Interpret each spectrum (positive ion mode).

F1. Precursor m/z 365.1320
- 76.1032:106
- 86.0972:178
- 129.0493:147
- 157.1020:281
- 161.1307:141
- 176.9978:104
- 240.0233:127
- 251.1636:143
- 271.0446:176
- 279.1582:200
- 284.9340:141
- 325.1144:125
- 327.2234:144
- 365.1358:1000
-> Small ions: 157.1020 C12H13+, 86.0972 C5H12N+. Commonly read as 86.0972 (leucine or isoleucine immonium), though other structures fit. Elutes at 1109 s.

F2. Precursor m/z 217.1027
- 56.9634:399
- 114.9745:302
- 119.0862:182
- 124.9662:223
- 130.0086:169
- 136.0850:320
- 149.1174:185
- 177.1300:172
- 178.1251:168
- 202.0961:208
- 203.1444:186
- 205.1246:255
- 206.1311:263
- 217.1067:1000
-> No annotation. Elutes at 1109 s.

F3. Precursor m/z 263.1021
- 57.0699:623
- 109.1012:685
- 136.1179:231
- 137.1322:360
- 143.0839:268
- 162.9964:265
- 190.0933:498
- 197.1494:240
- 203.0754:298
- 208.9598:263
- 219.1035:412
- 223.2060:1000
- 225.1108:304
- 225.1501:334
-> Small ions: 137.1322 C10H17+, 109.1012 C8H13+, 57.0699 C4H9+. Elutes at 1120 s.

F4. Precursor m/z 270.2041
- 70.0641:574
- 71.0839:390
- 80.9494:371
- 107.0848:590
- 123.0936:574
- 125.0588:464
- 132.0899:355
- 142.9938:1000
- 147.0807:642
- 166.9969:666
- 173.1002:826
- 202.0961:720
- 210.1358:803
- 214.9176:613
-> Tentative composition C15H28NO3+. This scan alone may not settle the call. Much of the strong signal is not assigned to this ion. Elutes at 1122 s.

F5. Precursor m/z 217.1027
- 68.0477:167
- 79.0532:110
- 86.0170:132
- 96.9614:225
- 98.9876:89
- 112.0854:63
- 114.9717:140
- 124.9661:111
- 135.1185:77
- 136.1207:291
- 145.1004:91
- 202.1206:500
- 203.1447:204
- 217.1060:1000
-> Unassigned. Elutes at 1125 s.

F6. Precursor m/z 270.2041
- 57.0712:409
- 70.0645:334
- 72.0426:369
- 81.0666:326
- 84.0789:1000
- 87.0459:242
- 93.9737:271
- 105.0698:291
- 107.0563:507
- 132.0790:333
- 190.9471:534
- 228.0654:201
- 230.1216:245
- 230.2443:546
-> Tentative composition C15H28NO3+. This scan alone may not settle the call. Much of the strong signal is not assigned to this ion. Elutes at 1125 s.

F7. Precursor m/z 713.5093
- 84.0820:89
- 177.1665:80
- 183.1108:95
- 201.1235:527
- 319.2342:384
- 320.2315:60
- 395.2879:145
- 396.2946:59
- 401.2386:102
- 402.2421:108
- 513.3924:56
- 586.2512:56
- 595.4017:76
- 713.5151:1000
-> Unknown. Elutes at 1130 s.

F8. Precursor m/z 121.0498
- 52.0181:89 <C3H2N+>
- 55.0541:30
- 56.9642:128
- 66.0348:13
- 67.0293:52 <C3H3N2+>
- 67.0529:20
- 77.0135:16 <C4HN2+>
- 80.0481:40
- 88.0201:14
- 94.0400:380 <C4H4N3+>
- 95.0342:20
- 103.0535:31
- 103.9884:25
- 121.0506:1000 <precursor>
-> [M+H]+ of C5H4N4; best candidate, uncertain: Purine, c1ncc2nc[nH]c2n1. (p = 0.68). Elutes at 1130 s.
Ranked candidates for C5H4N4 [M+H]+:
  Purine, c1ncc2nc[nH]c2n1, p=68%
  2,4,7,8-tetrazabicyclo[4.2.1]nona-1(8),2,4,6(9)-tetraene, C1=NC=Nc2cc1[nH]n2, p=3%
  not listed, p=29%

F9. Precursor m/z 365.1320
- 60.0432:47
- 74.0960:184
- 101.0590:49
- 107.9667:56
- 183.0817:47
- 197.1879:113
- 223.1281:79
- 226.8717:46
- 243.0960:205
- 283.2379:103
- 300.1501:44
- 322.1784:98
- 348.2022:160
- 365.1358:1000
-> Small ions: 74.0960 C4H12N+. Elutes at 1132 s.

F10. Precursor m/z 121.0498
- 56.9641:113
- 60.9574:14
- 65.0392:26
- 67.0289:122 <C3H3N2+>
- 77.0130:8
- 77.0378:28
- 79.0185:13
- 79.0563:18
- 80.0566:30
- 94.0399:336 <C4H4N3+>
- 94.0663:9
- 95.0459:19
- 107.0717:36
- 121.0515:1000 <precursor>
-> [M+H]+ of C5H4N4; best candidate, uncertain: Purine, c1ncc2nc[nH]c2n1. (p = 0.69). Elutes at 1132 s.
Ranked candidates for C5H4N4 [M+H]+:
  Purine, c1ncc2nc[nH]c2n1, p=69%
  2,4,7,8-tetrazabicyclo[4.2.1]nona-1(8),2,4,6(9)-tetraene, C1=NC=Nc2cc1[nH]n2, p=3%
  not listed, p=28%

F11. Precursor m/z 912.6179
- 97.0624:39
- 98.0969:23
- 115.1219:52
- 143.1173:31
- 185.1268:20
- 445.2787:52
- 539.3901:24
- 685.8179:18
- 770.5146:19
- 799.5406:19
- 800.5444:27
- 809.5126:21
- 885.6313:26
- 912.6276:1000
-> Small ions: 98.0969 C6H12N+. Elutes at 1132 s.

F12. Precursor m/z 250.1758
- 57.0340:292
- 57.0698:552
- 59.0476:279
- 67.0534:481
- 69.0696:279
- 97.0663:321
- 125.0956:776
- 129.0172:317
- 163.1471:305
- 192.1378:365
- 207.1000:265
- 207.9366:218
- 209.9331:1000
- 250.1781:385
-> Ion formula C13H25NNaO2+; adduct and structure open. This ion alone may not settle the call. Elutes at 1140 s.

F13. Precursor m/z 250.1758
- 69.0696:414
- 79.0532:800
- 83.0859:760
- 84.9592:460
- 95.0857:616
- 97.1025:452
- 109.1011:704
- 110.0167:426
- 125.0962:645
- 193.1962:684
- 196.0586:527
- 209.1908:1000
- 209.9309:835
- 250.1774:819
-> Ion formula C13H25NNaO2+; adduct and structure open. This ion alone may not settle the call. Elutes at 1142 s.

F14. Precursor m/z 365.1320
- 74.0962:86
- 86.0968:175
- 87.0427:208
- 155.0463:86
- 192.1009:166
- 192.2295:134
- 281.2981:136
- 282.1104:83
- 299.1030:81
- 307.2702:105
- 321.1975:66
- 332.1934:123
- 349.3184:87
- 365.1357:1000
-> Small ions: 86.0968 C5H12N+, 74.0962 C4H12N+. Commonly read as 86.0968 (leucine or isoleucine immonium), though other structures fit. Elutes at 1145 s.

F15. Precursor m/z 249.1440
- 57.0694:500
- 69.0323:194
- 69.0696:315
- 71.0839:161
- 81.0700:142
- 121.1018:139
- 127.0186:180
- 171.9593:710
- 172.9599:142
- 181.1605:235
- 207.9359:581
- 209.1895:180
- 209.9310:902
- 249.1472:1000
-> Ion formula C13H22NaO3+; adduct and structure open. This ion alone may not settle the call. Elutes at 1155 s.

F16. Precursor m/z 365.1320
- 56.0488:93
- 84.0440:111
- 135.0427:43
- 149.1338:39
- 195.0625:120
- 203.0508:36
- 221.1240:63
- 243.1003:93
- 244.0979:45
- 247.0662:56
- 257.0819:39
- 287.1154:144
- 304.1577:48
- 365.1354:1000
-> Tentative composition C20H22NaO5+. This scan alone may not settle the call. Elutes at 1158 s.

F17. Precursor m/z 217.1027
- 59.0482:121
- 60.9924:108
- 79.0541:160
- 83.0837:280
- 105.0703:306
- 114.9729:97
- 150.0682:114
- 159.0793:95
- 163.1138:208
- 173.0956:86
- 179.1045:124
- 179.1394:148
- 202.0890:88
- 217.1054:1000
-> Small ions: 79.0541 C6H7+. Elutes at 1161 s.

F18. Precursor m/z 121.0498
- 56.9646:134
- 60.0754:21
- 61.0060:13
- 66.0418:29
- 67.0284:71 <C3H3N2+>
- 67.0422:25
- 77.0167:18
- 77.0378:45
- 82.0660:24
- 94.0402:438 <C4H4N3+>
- 95.0403:22
- 103.0531:19
- 105.0665:13
- 121.0511:1000 <precursor>
-> [M+H]+ of C5H4N4; best candidate, uncertain: Purine, c1ncc2nc[nH]c2n1. This scan alone may not settle the call. (p = 0.67). Elutes at 1166 s.
Ranked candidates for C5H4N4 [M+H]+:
  Purine, c1ncc2nc[nH]c2n1, p=67%
  2-(1H-azirin-2-yl)-1,3,5-triazine, C1=C(c2ncncn2)N1, p=5%
  1H-pyrrolo[2,3-d]imidazol-5-imine, N=C1C=c2[nH]cnc2=N1, p=5%
  2,4,7,8-tetrazabicyclo[4.2.1]nona-1(8),2,4,6(9)-tetraene, C1=NC=Nc2cc1[nH]n2, p=3%
  not listed, p=20%

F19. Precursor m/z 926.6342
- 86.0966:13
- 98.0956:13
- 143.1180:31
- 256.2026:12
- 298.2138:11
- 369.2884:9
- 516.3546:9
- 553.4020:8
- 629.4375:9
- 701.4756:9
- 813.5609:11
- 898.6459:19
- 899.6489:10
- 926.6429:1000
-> Precursor loses CO to 898.6459. Small ions: 86.0966 C5H12N+. Commonly read as 86.0966 (leucine or isoleucine immonium), though other structures fit. Elutes at 1168 s.

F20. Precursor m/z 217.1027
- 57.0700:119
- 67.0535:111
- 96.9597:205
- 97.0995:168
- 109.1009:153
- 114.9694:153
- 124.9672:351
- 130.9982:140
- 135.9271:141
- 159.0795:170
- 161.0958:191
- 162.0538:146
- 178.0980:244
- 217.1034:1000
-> Small ions: 67.0535 C5H7+. Elutes at 1171 s.

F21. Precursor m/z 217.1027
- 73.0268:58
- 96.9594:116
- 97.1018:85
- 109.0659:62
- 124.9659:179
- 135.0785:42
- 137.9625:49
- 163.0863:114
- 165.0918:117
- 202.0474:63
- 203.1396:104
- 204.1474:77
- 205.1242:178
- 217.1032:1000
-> Small ions: 97.1018 C7H13+. Elutes at 1173 s.

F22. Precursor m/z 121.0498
- 52.0194:14
- 56.9640:74
- 67.0288:106 <C3H3N2+>
- 70.0151:11
- 72.0104:19
- 77.0166:24
- 88.0228:28
- 88.0485:5
- 92.0503:8
- 94.0407:327 <C4H4N3+>
- 106.0645:23
- 107.0707:34
- 108.0746:47
- 121.0513:1000 <precursor>
-> Likely Purine, c1ncc2nc[nH]c2n1 (C5H4N4, [M+H]+). This scan alone may not settle the call. (p = 0.80). Elutes at 1173 s.
Ranked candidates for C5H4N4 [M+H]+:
  Purine, c1ncc2nc[nH]c2n1, p=80%
  not listed, p=20%

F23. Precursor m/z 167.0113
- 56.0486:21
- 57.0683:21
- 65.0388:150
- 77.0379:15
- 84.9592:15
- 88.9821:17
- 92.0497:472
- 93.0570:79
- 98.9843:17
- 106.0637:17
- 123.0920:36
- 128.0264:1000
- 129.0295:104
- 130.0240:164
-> Small ions: 92.0497 C6H6N+. Elutes at 1173 s.

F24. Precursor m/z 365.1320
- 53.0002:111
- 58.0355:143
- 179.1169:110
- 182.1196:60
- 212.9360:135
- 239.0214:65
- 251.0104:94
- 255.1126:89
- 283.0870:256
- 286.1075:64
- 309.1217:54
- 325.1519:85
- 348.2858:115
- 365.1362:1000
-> No annotation. Elutes at 1175 s.

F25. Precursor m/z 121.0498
- 52.0169:28
- 55.0542:41
- 56.0461:24
- 56.9657:30
- 67.0290:216 <C3H3N2+>
- 67.0536:40
- 79.0533:40
- 84.0789:39
- 93.0576:31
- 94.0398:483 <C4H4N3+>
- 95.0430:59
- 103.0537:52
- 107.0743:50
- 121.0510:1000 <precursor>
-> Likely Purine, c1ncc2nc[nH]c2n1 (C5H4N4, [M+H]+). This scan alone may not settle the call. (p = 0.80). Elutes at 1175 s.
Ranked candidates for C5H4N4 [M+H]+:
  Purine, c1ncc2nc[nH]c2n1, p=80%
  not listed, p=20%

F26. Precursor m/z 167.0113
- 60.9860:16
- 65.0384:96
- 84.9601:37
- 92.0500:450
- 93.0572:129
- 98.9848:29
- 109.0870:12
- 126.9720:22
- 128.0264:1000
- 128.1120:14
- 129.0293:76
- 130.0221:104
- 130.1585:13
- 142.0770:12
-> Not annotated. Elutes at 1175 s.

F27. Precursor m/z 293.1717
- 57.0696:694 <C4H9+>
- 99.0917:147
- 111.0450:203 <C6H7O2+>
- 153.0545:350 <C8H9O3+>
- 153.0901:96
- 163.0385:153 <C9H7O3+>
- 181.0499:406 <C9H9O4+>
- 181.1211:102
- 191.1057:227
- 209.1180:775 <C12H17O3+>
- 210.1197:179
- 219.1034:217
- 237.1125:409 <C13H17O4+>
- 293.1753:1000 <precursor>
-> Ion formula C17H25O4+; adduct and structure open. This scan alone may not settle the call. (p = 0.94). Elutes at 1176 s.

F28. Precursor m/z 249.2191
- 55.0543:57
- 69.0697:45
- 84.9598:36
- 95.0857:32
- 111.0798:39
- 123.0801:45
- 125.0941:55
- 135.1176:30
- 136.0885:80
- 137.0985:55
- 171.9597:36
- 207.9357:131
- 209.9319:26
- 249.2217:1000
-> Tentative composition C17H29O+. Elutes at 1176 s.

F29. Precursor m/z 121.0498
- 51.0243:17
- 52.0174:56 <C3H2N+>
- 56.9633:64
- 65.0386:22
- 67.0283:133 <C3H3N2+>
- 78.0332:9
- 94.0405:281 <C4H4N3+>
- 94.0653:40
- 95.0424:13
- 106.0644:17
- 107.0735:35
- 108.0781:18
- 121.0511:1000 <precursor>
-> [M+H]+ of C5H4N4; best candidate, uncertain: Purine, c1ncc2nc[nH]c2n1. (p = 0.69). Elutes at 1178 s.
Ranked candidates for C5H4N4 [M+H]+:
  Purine, c1ncc2nc[nH]c2n1, p=69%
  2,4,7,8-tetrazabicyclo[4.2.1]nona-1(8),2,4,6(9)-tetraene, C1=NC=Nc2cc1[nH]n2, p=3%
  not listed, p=28%

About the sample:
Source: Streptomyces sp.
Material: culture broth
Strain: CBMAI 2043
Data set: Endophytic Streptomyces sp. CBMAI 2043
Tags: Streptomyces, endophytic, Citrus
